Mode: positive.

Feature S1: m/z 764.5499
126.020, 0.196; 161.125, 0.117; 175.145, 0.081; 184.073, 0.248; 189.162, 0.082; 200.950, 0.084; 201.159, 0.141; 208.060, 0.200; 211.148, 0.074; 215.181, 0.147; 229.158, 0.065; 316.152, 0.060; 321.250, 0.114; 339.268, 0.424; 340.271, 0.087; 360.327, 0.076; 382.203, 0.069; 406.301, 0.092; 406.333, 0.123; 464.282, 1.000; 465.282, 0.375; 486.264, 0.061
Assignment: Likely formula C44H77NO7S ([M+H]+, ion C44H78NO7S+). Estimated probability 0.76. RT 7.7 min.
Candidates for C44H77NO7S [M+H]+, with the chance of each: 0.44 CCCCCCCCC=CCCCCCCCC(=O)OC1CCC2(C)C(CCC3C2CC(O)C2(C)C(C(C)CCC(=O)NCCS(=O)(=O)O)CCC32)C1 | 0.56 not listed

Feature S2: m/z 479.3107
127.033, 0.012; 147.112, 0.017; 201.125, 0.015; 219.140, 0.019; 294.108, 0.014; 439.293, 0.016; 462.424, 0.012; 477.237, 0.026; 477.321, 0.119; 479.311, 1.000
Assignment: Composition C29H44NaO4+; not identified further. This ion alone may not settle the call. RT 6.7 min.

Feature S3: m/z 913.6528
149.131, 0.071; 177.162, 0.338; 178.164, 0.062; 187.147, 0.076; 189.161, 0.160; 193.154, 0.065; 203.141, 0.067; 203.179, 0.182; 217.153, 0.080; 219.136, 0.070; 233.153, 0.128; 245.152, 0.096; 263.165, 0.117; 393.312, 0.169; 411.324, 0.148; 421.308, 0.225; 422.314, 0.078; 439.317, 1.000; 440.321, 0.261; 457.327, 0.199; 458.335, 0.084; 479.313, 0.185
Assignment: Tentative composition C58H89O8+. Estimated probability 0.87. RT 6.0 min.

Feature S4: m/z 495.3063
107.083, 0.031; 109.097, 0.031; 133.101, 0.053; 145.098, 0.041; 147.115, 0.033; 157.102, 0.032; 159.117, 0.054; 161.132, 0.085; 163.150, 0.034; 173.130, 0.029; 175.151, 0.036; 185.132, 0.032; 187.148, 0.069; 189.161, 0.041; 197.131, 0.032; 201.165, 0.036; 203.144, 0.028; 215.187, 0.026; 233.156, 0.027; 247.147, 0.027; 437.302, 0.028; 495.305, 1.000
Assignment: Likely formula C29H44O5 ([M+Na]+, ion C29H44NaO5+). This ion alone may not settle the call. Estimated probability 0.76. RT 4.9 min.

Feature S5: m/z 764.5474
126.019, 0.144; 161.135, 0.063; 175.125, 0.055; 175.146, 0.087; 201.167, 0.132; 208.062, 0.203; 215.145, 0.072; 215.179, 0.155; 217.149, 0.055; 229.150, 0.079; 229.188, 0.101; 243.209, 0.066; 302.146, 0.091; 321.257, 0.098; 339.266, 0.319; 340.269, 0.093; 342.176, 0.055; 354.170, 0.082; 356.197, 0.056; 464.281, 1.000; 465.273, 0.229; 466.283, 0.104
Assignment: Likely formula C44H77NO7S ([M+H]+, ion C44H78NO7S+). Estimated probability 0.76. RT 6.6 min.
Candidates for C44H77NO7S [M+H]+, with the chance of each: 0.49 CCCCCCCCC=CCCCCCCCC(=O)OC1CCC2(C)C(CCC3C2CC(O)C2(C)C(C(C)CCC(=O)NCCS(=O)(=O)O)CCC32)C1 | 0.51 not listed

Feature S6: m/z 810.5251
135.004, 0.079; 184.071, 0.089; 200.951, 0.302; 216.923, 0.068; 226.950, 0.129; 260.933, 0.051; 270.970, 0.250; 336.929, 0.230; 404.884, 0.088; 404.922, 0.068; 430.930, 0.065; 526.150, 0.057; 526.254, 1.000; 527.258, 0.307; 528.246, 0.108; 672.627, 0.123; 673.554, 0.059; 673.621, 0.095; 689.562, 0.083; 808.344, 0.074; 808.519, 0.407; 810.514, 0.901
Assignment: Tentative composition C46H78KNO6P+. This ion alone may not settle the call. RT 9.5 min.

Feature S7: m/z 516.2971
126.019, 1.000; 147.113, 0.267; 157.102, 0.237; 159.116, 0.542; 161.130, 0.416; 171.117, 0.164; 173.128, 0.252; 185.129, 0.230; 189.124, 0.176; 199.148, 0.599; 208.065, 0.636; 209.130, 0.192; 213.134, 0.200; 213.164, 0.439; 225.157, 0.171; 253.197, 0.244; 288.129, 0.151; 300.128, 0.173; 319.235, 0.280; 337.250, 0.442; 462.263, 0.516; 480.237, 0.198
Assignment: [M+H]+ of C26H45NO7S; a weak lead is Taurocholic acid, CC(CCC(=O)NCCS(=O)(=O)O)C1CCC2C3C(O)CC4CC(O)CCC4(C)C3CC(O)C12C or something close to it. Estimated probability 0.59. RT 3.7 min.

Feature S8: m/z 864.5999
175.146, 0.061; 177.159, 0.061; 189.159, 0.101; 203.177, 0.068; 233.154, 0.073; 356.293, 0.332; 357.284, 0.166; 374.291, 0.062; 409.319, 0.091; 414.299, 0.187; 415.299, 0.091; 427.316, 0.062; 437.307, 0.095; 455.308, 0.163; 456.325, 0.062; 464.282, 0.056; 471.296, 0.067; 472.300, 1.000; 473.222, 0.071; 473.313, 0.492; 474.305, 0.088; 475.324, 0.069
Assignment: Tentative composition C52H82NO9+. This ion alone may not settle the call. Estimated probability 0.63. RT 5.1 min.

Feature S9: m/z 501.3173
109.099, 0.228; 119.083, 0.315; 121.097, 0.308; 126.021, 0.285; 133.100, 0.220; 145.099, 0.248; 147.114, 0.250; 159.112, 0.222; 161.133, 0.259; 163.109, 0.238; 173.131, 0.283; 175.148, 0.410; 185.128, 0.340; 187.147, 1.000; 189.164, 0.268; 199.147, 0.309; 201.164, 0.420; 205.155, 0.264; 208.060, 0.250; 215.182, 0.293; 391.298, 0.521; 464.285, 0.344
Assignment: Tentative composition C30H45O6+. Much of the strong signal is not assigned to this ion. RT 5.4 min.

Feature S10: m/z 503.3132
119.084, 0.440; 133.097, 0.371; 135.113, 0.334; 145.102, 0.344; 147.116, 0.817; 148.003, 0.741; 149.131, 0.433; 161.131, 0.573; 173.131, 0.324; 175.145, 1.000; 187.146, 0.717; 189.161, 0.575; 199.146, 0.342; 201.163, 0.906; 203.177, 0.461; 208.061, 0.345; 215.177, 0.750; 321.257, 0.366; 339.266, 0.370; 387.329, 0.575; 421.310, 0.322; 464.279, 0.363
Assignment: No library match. Formula candidates: C25H47N2O6S+ (score 0.15, explains 92%). Low-mass fragments fit 145.102 C11H13+. RT 5.2 min.

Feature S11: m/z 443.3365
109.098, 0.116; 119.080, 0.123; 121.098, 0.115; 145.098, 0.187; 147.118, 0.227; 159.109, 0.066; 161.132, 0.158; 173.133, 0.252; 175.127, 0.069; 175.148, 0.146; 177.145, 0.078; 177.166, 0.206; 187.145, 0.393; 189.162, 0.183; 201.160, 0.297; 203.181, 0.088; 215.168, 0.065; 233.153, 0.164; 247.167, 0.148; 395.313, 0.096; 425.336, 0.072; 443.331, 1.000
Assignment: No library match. No confident formula. Low-mass fragments fit 119.080 C4H11N2O2+. RT 6.9 min.

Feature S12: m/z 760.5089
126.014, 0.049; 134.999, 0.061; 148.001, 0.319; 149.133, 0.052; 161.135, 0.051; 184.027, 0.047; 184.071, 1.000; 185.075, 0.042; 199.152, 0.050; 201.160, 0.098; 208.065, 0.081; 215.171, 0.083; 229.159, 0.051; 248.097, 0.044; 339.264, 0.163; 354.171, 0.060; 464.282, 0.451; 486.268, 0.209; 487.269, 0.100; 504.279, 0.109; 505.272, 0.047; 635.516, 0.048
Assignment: Tentative composition C40H75NO10P+. RT 7.3 min.

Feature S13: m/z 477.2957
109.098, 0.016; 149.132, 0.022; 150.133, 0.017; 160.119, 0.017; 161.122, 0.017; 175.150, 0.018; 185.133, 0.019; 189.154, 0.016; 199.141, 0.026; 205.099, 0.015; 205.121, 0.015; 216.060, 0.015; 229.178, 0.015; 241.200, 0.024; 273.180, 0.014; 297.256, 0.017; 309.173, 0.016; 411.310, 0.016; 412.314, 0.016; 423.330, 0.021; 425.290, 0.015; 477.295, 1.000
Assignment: Composition C29H42NaO4+; not identified further. This ion alone may not settle the call. RT 6.2 min.

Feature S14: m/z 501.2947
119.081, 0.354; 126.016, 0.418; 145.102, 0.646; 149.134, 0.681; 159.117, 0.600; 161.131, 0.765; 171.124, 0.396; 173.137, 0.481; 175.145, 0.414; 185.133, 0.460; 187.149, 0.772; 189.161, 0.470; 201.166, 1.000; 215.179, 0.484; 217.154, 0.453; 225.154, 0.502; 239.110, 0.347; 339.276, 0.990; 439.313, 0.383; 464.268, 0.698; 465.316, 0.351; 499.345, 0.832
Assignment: Tentative composition C24H47NaO7P+. This ion alone may not settle the call. RT 6.2 min.

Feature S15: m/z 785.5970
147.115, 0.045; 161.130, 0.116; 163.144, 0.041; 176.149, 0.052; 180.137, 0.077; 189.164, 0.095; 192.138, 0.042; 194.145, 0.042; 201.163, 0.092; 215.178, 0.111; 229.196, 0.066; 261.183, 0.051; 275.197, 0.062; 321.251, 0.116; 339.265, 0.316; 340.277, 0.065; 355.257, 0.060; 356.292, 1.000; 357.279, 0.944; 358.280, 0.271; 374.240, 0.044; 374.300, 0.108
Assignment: Tentative composition C48H81O8+. Estimated probability 0.54. RT 5.1 min.

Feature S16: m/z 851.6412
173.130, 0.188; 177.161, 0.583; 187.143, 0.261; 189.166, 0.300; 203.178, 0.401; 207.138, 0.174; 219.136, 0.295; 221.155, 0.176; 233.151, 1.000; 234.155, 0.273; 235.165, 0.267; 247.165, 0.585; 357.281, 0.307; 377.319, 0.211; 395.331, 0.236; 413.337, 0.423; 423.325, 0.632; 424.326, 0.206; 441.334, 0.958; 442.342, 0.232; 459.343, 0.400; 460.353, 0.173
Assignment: Tentative composition C48H87N2O10+. This ion alone may not settle the call. Estimated probability 0.62. RT 5.6 min.

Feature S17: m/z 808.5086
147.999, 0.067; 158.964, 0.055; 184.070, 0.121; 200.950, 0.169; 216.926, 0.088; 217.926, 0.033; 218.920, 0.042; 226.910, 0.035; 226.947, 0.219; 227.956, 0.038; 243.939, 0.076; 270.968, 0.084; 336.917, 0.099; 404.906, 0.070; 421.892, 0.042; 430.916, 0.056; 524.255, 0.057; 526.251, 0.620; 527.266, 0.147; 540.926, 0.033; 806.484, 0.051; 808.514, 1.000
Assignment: Tentative composition C42H76NNaO10P+. This ion alone may not settle the call. Estimated probability 0.59. RT 12.2 min.

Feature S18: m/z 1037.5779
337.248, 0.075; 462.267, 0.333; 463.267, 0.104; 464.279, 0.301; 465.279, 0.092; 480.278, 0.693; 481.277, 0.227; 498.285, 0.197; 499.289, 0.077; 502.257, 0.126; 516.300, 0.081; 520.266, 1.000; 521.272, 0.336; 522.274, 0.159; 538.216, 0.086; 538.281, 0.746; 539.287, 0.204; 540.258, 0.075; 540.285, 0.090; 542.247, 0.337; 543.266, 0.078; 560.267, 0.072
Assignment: Composition C52H93O16S2+; not identified further. This scan alone may not settle the call. Much of the strong signal is not assigned to this ion. RT 4.3 min.

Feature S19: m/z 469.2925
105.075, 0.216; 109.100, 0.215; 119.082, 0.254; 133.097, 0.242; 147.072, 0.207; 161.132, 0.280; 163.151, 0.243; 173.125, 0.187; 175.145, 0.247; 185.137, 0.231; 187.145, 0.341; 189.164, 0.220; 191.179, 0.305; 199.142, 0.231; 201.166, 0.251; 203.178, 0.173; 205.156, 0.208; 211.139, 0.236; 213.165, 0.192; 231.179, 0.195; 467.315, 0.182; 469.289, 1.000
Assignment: Tentative composition C27H42NaO5+. This ion alone may not settle the call. Estimated probability 0.83. RT 4.8 min.

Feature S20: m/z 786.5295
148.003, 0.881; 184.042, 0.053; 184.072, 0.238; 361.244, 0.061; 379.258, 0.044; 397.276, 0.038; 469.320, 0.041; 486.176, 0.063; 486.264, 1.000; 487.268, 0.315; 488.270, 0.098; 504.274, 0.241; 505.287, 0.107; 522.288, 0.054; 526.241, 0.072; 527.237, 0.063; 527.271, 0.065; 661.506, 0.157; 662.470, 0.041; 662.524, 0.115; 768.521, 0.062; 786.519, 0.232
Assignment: Likely formula C44H77NO7S ([M+Na]+, ion C44H77NNaO7S+). This ion alone may not settle the call. Estimated probability 0.71. RT 6.6 min.

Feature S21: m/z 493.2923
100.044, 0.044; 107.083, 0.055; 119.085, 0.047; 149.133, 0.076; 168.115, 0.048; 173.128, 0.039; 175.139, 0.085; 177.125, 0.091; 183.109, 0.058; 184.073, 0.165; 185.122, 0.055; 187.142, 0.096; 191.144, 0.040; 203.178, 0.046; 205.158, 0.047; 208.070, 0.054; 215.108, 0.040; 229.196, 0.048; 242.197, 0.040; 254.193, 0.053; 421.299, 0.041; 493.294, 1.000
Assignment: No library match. No confident formula. Low-mass fragments fit 149.133 C11H17+. RT 5.5 min.

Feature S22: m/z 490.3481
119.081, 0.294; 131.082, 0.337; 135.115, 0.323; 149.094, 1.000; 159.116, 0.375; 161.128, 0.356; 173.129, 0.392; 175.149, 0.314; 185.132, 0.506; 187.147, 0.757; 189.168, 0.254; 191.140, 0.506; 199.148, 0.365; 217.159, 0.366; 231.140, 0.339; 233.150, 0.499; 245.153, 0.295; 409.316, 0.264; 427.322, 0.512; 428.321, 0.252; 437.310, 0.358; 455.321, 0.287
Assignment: Composition C29H48NO5+; not identified further. Much of the strong signal is not assigned to this ion. RT 4.9 min.

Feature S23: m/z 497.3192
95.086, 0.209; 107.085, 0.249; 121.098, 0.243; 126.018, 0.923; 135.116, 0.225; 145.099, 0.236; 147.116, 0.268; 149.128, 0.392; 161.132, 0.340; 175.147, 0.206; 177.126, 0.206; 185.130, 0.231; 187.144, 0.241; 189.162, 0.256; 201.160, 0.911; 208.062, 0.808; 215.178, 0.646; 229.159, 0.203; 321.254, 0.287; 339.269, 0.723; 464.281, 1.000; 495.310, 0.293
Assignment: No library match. No confident formula. Low-mass fragments fit 95.086 C7H11+. RT 4.9 min.

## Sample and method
Source given for the study: animalia
Mass spectrometer: maXis
Preparation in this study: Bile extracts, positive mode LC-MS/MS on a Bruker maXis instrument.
Material: bile
Method: positive mode LC-MS/MS, maXis
Data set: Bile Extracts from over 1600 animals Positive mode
